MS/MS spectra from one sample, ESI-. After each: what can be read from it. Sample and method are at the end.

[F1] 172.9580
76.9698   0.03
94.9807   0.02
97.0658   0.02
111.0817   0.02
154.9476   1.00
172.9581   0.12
Likely inorganic or metal-containing ion. Observed at 42.2 min.

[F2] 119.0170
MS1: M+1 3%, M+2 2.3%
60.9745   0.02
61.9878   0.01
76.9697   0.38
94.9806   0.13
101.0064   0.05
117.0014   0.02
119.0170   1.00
Likely inorganic or metal-containing ion. Observed at 43.6 min.

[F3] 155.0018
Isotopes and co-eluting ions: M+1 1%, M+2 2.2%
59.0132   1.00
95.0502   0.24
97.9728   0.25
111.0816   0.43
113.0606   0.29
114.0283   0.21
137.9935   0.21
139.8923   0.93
No annotation. Observed at 44.0 min.

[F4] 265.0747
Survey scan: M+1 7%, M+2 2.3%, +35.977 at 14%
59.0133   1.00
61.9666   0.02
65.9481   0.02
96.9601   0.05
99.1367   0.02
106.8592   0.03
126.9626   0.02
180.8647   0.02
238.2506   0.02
Ion formula probably C10H17O6S-. A better scan would help confirm this. Observed at 42.2 min.
Annotated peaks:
  96.9601: HO4S-
  59.0133: C2H3O2-

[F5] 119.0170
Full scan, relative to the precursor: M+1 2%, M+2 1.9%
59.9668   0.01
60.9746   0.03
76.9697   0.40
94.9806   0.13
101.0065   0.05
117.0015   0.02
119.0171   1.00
Likely inorganic or metal-containing ion. Observed at 42.8 min.

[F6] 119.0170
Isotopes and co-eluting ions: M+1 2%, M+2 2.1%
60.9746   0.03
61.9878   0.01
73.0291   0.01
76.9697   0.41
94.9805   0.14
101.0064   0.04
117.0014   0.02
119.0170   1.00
Likely inorganic or metal-containing ion. Observed at 43.2 min.

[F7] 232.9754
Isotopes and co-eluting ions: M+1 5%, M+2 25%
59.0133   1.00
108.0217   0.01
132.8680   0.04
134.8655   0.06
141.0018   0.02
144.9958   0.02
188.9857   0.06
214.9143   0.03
By mass alone: 59.0133 C2H3O2-. Ranked ion formulas (unconfirmed): C7H5O7S- 0.58. The first would be C7H6O7S as [M-H]-. Observed at 42.2 min.

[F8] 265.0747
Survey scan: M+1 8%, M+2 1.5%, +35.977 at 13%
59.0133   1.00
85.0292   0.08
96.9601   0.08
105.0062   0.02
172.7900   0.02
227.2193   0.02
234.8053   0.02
Ranked ion formulas (unconfirmed): C10H17O6S- 0.65; C13H14ClN2O2- 0.14. The first would be C10H18O6S as [M-H]-. Under C10H17O6S-: assigned ions: 96.9601 HO4S-, 85.0292 C4H5O2-, 59.0133 C2H3O2-. Observed at 43.3 min.

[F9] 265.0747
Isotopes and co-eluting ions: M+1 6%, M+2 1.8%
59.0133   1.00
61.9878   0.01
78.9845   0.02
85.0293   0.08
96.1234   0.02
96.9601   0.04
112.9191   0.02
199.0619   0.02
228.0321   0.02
Ranked ion formulas (unconfirmed): C10H17O6S- 0.74; C13H14ClN2O2- 0.17. The first would be C10H18O6S as [M-H]-. Under C10H17O6S-: peaks explained: 85.0293 C4H5O2-, 59.0133 C2H3O2-. Observed at 44.0 min.

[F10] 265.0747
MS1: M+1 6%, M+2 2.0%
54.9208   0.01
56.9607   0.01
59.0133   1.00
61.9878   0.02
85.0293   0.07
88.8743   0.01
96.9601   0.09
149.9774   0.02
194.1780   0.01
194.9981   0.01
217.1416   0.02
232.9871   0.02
Ranked ion formulas (unconfirmed): C10H17O6S- 0.77; C13H14ClN2O2- 0.10. The first would be C10H18O6S as [M-H]-. Under C10H17O6S-: main product ions: 96.9601 HO4S-, 85.0293 C4H5O2-, 59.0133 C2H3O2-. Observed at 44.6 min.

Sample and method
Organism: Mus musculus
Mass spectrometer: Thermo Exactive Plus Orbitrap
Treatment: cystine starvation
Method: HILIC, negative mode
Material: bone marrow-derived macrophages
Genotype: wild type
Time: 9 h
Sample: chromatography: HILIC; XBridge BEH Amide (150 x 2.1mm, 2.5um)
Data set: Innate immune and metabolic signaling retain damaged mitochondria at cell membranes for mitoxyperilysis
